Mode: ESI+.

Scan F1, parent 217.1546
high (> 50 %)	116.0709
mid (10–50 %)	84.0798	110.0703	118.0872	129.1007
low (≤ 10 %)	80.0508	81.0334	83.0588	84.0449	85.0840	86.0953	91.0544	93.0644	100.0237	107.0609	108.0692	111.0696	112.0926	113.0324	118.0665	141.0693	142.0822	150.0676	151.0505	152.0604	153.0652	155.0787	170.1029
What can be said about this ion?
Tentatively Ornithine-C5:0, CCCCC(=O)NC(CCCN)C(=O)O or a related isomer (C10H20N2O3, [M+H]+). A better scan would help confirm this. Estimated probability 0.57. Retention time: 60 s.
Ranked candidates for C10H20N2O3 [M+H]+: Lys-C4:0, CCCC(=O)NC(CCCCN)C(=O)O: 0.12 | Ornithine-C5:0, CCCCC(=O)NC(CCCN)C(=O)O: 0.04 | something else: 0.84
Annotated peaks: 118.0872 C5H12NO2+ (C5H9NO lost) | 116.0709 C5H10NO2+ (C5H11NO lost) | 107.0609 C6H7N2+ (C4H14O3 lost) | 91.0544 C7H7+ (C3H14N2O3 lost) | 84.0798 C5H10N+ (C5H11NO3 lost) | 84.0449 C4H6NO+ (C6H15NO2 lost) | 81.0334 C5H5O+ (C5H16N2O2 lost)

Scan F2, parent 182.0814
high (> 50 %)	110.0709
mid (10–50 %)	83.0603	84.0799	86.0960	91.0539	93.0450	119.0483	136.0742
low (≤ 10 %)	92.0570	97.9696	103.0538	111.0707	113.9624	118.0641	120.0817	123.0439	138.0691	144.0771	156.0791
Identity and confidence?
Likely formula C9H11NO3 ([M+H]+, ion C9H12NO3+). Some main peaks are unassigned, so the spectrum may be mixed. Retention time: 62 s.

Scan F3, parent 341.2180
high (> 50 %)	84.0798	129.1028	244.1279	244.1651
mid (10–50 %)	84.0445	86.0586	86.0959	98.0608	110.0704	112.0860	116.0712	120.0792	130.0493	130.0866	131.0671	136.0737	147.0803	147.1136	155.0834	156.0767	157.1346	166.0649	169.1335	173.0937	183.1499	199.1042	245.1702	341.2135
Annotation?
Tentatively prolylprolyllysine, NCCCCC(NC(=O)C1CCCN1C(=O)C1CCCN1)C(=O)O or a related isomer (C16H28N4O4, [M+H]+). A better scan would help confirm this. Estimated probability 0.69. Retention time: 62 s.
Ranked candidates for C16H28N4O4 [M+H]+: prolylprolyllysine, NCCCCC(NC(=O)C1CCCN1C(=O)C1CCCN1)C(=O)O: 0.32 | something else: 0.68
Annotated peaks: 244.1651 C11H22N3O3+ (C5H7NO lost) | 183.1499 C10H19N2O+ (C6H10N2O3 lost) | 169.1335 C9H17N2O+ (C7H12N2O3 lost) | 166.0649 C12H8N+ (C4H21N3O4 lost) | 156.0767 C6H10N3O2+ (C10H19NO2 lost) | 147.1136 C6H15N2O2+ (C10H14N2O2 lost) | 147.0803 C10H11O+ (C6H18N4O3 lost) | 130.0866 C6H12NO2+ | 130.0493 C5H8NO3+ | 129.1028 C6H13N2O+ | 116.0712 C5H10NO2+ | 112.0860 C5H10N3+ | 110.0704 C5H8N3+ | 98.0608 C5H8NO+ | 86.0959 C5H12N+ | 84.0798 C5H10N+ | 84.0445 C4H6NO+

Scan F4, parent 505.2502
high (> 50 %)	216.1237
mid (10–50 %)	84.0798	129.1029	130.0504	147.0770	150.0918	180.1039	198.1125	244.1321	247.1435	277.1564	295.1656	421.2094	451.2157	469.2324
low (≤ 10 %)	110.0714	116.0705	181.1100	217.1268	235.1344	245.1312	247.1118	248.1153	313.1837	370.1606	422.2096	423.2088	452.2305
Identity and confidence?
Likely formula C21H36N4O10 ([M+H]+, ion C21H37N4O10+). Likely class: Carboxylic acids and derivatives. Estimated probability 0.90. Retention time: 63 s.
Ranked candidates for C21H36N4O10 [M+H]+: CC(C)C(NCC(=O)C(O)C(O)C(O)CO)C(=O)N1CCCC1C(=O)NC(CCC(N)=O)C(=O)O (in silico): 0.05 | CC(C)C(NCC1(O)OCC(O)C(O)C1O)C(=O)N1CCCC1C(=O)NC(CCC(N)=O)C(=O)O (in silico): 0.05 | something else: 0.90
Annotated peaks: 451.2157 C18H33N3O10+• | 423.2088 C16H31N4O9+ (C5H6O lost) | 421.2094 C20H29N4O6+ (CH8O4 lost) | 370.1606 C16H24N3O7+ (C5H13NO3 lost) | 295.1656 C15H23N2O4+ | 277.1564 C18H19N3+• | 247.1435 C14H19N2O2+ | 247.1118 C18H15O+ | 244.1321 C13H16N4O+• | 216.1237 C10H18NO4+ | 198.1125 C10H16NO3+ | 150.0918 C9H12NO+ | 147.0770 C5H11N2O3+ | 130.0504 C5H8NO3+ | 129.1029 C6H13N2O+ | 116.0705 C5H10NO2+ | 110.0714 C5H8N3+ | 84.0798 C5H10N+

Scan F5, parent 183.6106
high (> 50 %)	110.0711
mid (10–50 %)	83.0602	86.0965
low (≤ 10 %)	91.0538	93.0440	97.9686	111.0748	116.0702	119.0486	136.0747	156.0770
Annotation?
No annotation. Retention time: 63 s.

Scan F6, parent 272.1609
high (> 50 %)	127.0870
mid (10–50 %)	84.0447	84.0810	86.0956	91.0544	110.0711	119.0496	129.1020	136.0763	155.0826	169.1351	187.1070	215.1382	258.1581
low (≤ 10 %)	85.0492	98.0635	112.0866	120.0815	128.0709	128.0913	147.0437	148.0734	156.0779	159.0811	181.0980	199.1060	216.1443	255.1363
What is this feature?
Tentatively Gly-Pro-Val, CC(C)C(NC(=O)C1CCCN1C(=O)CN)C(=O)O or a related isomer (C12H21N3O4, [M+H]+). Estimated probability 0.63. Retention time: 65 s.
Ranked candidates for C12H21N3O4 [M+H]+: Gly-Pro-Val, CC(C)C(NC(=O)C1CCCN1C(=O)CN)C(=O)O: 0.63 | something else: 0.37
Annotated peaks: 215.1382 C10H19N2O3+ (C2H3NO lost) | 187.1070 C8H15N2O3+ (C4H7NO lost) | 181.0980 C9H13N2O2+ (C3H9NO2 lost) | 159.0811 C11H11O+ (CH11N3O3 lost) | 147.0437 C9H7O2+ (C3H15N3O2 lost) | 136.0763 C8H10NO+ (C4H12N2O3 lost) | 129.1020 C6H13N2O+ (C6H9NO3 lost) | 128.0709 C6H10NO2+ (C6H12N2O2 lost) | 127.0870 C6H11N2O+ (C6H11NO3 lost) | 120.0815 C8H10N+ (C4H12N2O4 lost) | 119.0496 C8H7O+ (C4H15N3O3 lost) | 112.0866 C5H10N3+ (C7H12O4 lost) | 110.0711 C5H8N3+ (C7H14O4 lost) | 91.0544 C7H7+ (C5H15N3O4 lost) | 86.0956 C5H12N+ (C7H10N2O4 lost) | 84.0810 C5H10N+ (C7H12N2O4 lost) | 84.0447 C4H6NO+ (C8H16N2O3 lost)

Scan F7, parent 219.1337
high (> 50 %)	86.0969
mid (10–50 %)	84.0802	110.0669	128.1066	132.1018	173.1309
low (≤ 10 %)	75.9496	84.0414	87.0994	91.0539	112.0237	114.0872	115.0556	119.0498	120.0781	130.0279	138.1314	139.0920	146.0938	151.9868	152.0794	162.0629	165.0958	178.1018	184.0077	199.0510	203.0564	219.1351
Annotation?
Likely formula C9H18N2O4 ([M+H]+, ion C9H19N2O4+). Likely class: Carboxylic acids and derivatives. A better scan would help confirm this. Estimated probability 0.83. Retention time: 67 s.
Annotated peaks: 219.1351 precursor | 132.1018 C6H14NO2+ (C3H5NO2 lost) | 128.1066 C7H14NO+ (C2H5NO3 lost) | 119.0498 C8H7O+ (CH12N2O3 lost) | 91.0539 C7H7+ (C2H12N2O4 lost) | 86.0969 C5H12N+ (C4H7NO4 lost) | 84.0802 C5H10N+ (C4H9NO4 lost)

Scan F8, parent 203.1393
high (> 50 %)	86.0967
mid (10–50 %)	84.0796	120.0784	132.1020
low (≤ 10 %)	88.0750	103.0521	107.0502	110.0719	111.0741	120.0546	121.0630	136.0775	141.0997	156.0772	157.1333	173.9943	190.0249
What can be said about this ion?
Likely formula C9H18N2O3 ([M+H]+, ion C9H19N2O3+). Estimated probability 0.89. Retention time: 69 s.
Annotated peaks: 157.1333 C8H17N2O+ (CH2O2 lost) | 132.1020 C6H14NO2+ (C3H5NO lost) | 86.0967 C5H12N+ (C4H7NO3 lost)

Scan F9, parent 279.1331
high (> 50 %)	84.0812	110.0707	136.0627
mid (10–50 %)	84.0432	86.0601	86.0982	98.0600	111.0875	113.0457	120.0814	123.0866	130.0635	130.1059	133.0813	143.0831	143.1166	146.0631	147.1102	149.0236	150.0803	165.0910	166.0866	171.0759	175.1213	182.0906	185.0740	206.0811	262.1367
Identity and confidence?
Small ions: 171.0759 C7H11N2O3+, 166.0866 C9H12NO2+, 165.0910 C10H13O2+, 98.0600 C5H8NO+, 86.0601 C4H8NO+, 84.0812 C5H10N+. Commonly read as 84.0812 (lysine or pipecolate immonium), though other structures fit. Retention time: 70 s.

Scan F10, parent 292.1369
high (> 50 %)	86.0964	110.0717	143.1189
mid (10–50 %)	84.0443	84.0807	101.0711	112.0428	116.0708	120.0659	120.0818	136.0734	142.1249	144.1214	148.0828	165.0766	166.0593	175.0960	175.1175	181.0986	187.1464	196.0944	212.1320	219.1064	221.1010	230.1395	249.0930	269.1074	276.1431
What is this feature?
Small ions: 165.0766 C7H9N4O+, 120.0659 C4H10NO3+, 116.0708 C5H10NO2+, 110.0717 C5H8N3+, 101.0711 C4H9N2O+, 86.0964 C5H12N+, 84.0807 C5H10N+, 84.0443 C4H6NO+. Commonly read as 110.0717 (histidine immonium), 86.0964 (leucine or isoleucine immonium), 84.0807 (lysine or pipecolate immonium), though other structures fit. Retention time: 70 s.

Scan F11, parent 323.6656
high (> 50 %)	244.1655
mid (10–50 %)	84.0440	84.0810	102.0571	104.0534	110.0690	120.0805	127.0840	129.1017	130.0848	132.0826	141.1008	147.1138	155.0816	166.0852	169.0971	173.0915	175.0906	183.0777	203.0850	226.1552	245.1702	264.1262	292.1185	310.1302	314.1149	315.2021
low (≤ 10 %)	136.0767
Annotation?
Small ions: 120.0805 C8H10N+, 84.0810 C5H10N+, 84.0440 C4H6NO+. Commonly read as 120.0805 (phenylalanine immonium), 84.0810 (lysine or pipecolate immonium), though other structures fit. Retention time: 71 s.

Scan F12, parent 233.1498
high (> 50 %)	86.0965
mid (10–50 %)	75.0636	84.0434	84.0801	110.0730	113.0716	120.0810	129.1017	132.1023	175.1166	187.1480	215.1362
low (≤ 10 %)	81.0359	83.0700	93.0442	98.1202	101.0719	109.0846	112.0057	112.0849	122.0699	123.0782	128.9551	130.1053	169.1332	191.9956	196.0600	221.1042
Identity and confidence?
Likely formula C10H20N2O4 ([M+H]+, ion C10H21N2O4+). Estimated probability 0.89. Retention time: 72 s.
Annotated peaks: 169.1332 C9H17N2O+ (CH2O2 + H2O lost) | 132.1023 C6H14NO2+ (C4H7NO2 lost) | 129.1017 C6H13N2O+ (C4H8O3 lost) | 120.0810 C8H10N+ (C2H11NO4 lost) | 113.0716 C5H9N2O+ (C5H12O3 lost) | 101.0719 C4H9N2O+ (C6H12O3 lost) | 93.0442 C5H5N2+ (C5H16O4 lost) | 86.0965 C5H12N+ (C5H9NO4 lost) | 84.0801 C5H10N+ (C5H11NO4 lost) | 84.0434 C4H6NO+ (C6H15NO3 lost)

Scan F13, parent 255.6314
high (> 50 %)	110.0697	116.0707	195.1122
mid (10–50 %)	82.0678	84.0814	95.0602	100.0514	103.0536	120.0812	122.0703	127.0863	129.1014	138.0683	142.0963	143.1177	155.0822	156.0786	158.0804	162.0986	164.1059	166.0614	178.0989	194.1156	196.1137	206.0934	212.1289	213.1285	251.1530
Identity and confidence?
Unassigned. Retention time: 72 s.

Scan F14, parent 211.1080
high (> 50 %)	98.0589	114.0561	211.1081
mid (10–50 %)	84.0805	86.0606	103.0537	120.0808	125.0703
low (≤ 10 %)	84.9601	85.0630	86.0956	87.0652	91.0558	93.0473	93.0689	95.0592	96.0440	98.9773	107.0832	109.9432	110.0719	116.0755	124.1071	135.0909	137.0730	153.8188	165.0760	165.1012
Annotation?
Ion formula C10H15N2O3+; adduct and structure open. A better scan would help confirm this. Retention time: 73 s.

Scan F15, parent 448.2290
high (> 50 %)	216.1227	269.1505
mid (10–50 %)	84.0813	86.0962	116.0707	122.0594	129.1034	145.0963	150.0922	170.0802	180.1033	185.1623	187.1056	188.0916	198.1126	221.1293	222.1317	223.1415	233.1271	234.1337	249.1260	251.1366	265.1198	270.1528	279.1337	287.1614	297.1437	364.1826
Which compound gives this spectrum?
Likely formula C19H33N3O9 ([M+H]+, ion C19H34N3O9+). Estimated probability 0.85. Retention time: 75 s.
Ranked candidates for C19H33N3O9 [M+H]+: CC(NC(=O)C(NCC(=O)C(O)C(O)C(O)CO)C(C)C)C(=O)N1CCCC1C(=O)O (in silico): 0.18 | something else: 0.82
Annotated peaks: 297.1437 C14H21N2O5+ (C5H13NO4 lost) | 269.1505 C13H21N2O4+ (C6H13NO5 lost) | 234.1337 C10H20NO5+ | 221.1293 C12H17N2O2+ | 216.1227 C10H18NO4+ | 198.1126 C10H16NO3+ | 188.0916 C8H14NO4+ | 170.0802 C8H12NO3+ | 150.0922 C9H12NO+ | 145.0963 C6H13N2O2+ | 122.0594 C7H8NO+ | 116.0707 C5H10NO2+ | 86.0962 C5H12N+ | 84.0813 C5H10N+

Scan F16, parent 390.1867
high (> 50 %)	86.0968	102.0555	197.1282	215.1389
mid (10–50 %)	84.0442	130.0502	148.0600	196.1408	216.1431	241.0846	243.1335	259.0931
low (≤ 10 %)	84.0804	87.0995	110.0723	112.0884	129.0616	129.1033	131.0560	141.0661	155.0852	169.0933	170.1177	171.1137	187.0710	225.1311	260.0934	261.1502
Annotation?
Tentatively Glu-Leu-Glu, CC(C)CC(NC(=O)C(N)CCC(=O)O)C(=O)NC(CCC(=O)O)C(=O)O or a related isomer (C16H27N3O8, [M+H]+). Estimated probability 0.60. Retention time: 77 s.
Ranked candidates for C16H27N3O8 [M+H]+: Glu-Leu-Glu, CC(C)CC(NC(=O)C(N)CCC(=O)O)C(=O)NC(CCC(=O)O)C(=O)O: 0.60 | Glu-Ile-Glu, CCC(C)C(NC(=O)C(N)CCC(=O)O)C(=O)NC(CCC(=O)O)C(=O)O: 0.04 | something else: 0.36
Annotated peaks: 259.0931 C10H15N2O6+ (C6H13NO2 lost) | 243.1335 C11H19N2O4+ (C5H9NO4 lost) | 241.0846 C13H11N3O2+• | 215.1389 C10H19N2O3+ (C6H9NO5 lost) | 197.1282 C10H17N2O2+ (C6H11NO6 lost) | 187.0710 C7H11N2O4+ | 171.1137 C8H15N2O2+ | 170.1177 C9H16NO2+ | 155.0852 C12H11+ | 148.0600 C5H10NO4+ | 141.0661 C6H9N2O2+ | 130.0502 C5H8NO3+ | 102.0555 C4H8NO2+ | 86.0968 C5H12N+ | 84.0804 C5H10N+ | 84.0442 C4H6NO+

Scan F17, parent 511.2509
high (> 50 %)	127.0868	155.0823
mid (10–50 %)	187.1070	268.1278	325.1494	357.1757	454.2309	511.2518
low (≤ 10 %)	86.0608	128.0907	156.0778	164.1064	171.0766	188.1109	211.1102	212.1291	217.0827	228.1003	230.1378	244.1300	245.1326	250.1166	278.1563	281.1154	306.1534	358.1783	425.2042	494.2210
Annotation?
Tentatively CC(NC(=O)C1CCCN1C(=O)CNC(=O)C1CC(O)CN1C(=O)C1CCCN1C(=O)CN)C(=O)O or a related isomer (C22H34N6O8, [M+H]+). Estimated probability 0.68. Retention time: 77 s.
Ranked candidates for C22H34N6O8 [M+H]+: CC(NC(=O)C1CCCN1C(=O)CNC(=O)C1CC(O)CN1C(=O)C1CCCN1C(=O)CN)C(=O)O: 0.68 | something else: 0.32
Annotated peaks: 511.2518 precursor | 268.1278 C10H16N6O3+• | 244.1300 C10H18N3O4+ | 230.1378 C11H20NO4+ | 187.1070 C8H15N2O3+ | 171.0766 C7H11N2O3+ | 164.1064 C10H14NO+ | 155.0823 C7H11N2O2+ | 127.0868 C6H11N2O+ | 86.0608 C4H8NO+

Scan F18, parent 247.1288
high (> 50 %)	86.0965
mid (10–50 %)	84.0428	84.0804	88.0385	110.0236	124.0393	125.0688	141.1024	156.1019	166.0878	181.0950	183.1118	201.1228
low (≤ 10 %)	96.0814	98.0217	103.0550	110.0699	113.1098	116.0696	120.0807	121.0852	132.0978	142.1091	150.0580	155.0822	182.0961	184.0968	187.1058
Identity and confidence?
[M+H]+ of C10H18N2O5; probably aspartylleucine, CC(C)CC(NC(=O)C(N)CC(=O)O)C(=O)O or a near isomer. Likely class: Carboxylic acids and derivatives. Estimated probability 0.79. Retention time: 78 s.
Ranked candidates for C10H18N2O5 [M+H]+: aspartylleucine, CC(C)CC(NC(=O)C(N)CC(=O)O)C(=O)O: 0.37 | Asp-Ile, CCC(C)C(NC(=O)C(N)CC(=O)O)C(=O)O: 0.04 | something else: 0.59
Annotated peaks: 201.1228 C9H17N2O3+ (CH2O2 lost) | 184.0968 C9H14NO3+ (CH5NO2 lost) | 183.1118 C9H15N2O2+ (CH2O2 + H2O lost) | 156.1019 C8H14NO2+ (C2H5NO3 lost) | 155.0822 C7H11N2O2+ (C3H8O3 lost) | 141.1024 C7H13N2O+ (C3H6O4 lost) | 124.0393 C6H6NO2+ (C4H13NO3 lost) | 121.0852 C5H13O3+ (C5H6N2O2 lost) | 120.0807 C8H10N+ (C2H9NO5 lost) | 110.0236 C5H4NO2+ (C5H15NO3 lost) | 103.0550 C8H7+ (C2H12N2O5 lost) | 96.0814 C6H10N+ (C4H9NO5 lost) | 88.0385 C3H6NO2+ (C7H13NO3 lost) | 86.0965 C5H12N+ (C5H7NO5 lost) | 84.0804 C5H10N+ (C5H9NO5 lost)

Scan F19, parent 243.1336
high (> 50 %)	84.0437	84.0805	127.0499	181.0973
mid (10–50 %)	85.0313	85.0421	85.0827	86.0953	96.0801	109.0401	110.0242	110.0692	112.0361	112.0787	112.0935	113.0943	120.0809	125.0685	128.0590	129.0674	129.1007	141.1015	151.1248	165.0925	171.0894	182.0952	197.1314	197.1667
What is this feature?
Likely formula C11H18N2O4 ([M+H]+, ion C11H19N2O4+). A better scan would help confirm this. Estimated probability 0.73. Retention time: 78 s.
Annotated peaks: 181.0973 C9H13N2O2+ (C2H6O2 lost) | 141.1015 C7H13N2O+ (C4H6O3 lost) | 127.0499 C5H7N2O2+ (C6H12O2 lost) | 120.0809 C8H10N+ (C3H9NO4 lost) | 110.0242 C5H4NO2+ (C6H15NO2 lost) | 109.0401 C5H5N2O+ (C6H14O3 lost) | 96.0801 C6H10N+ (C5H9NO4 lost) | 84.0805 C5H10N+ (C6H9NO4 lost) | 84.0437 C4H6NO+ (C7H13NO3 lost)

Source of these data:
Organism: Bacteroides dorei
Acquired on: maXis
Study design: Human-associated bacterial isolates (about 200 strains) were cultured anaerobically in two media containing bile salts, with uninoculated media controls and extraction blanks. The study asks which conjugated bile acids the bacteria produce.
Extract: methanol
Method: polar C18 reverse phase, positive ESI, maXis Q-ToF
Strain: Bacteroides dorei CL02T12C06
Time: 72 h anaerobic incubation
Medium: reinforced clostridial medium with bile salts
Material: bacterial culture
Data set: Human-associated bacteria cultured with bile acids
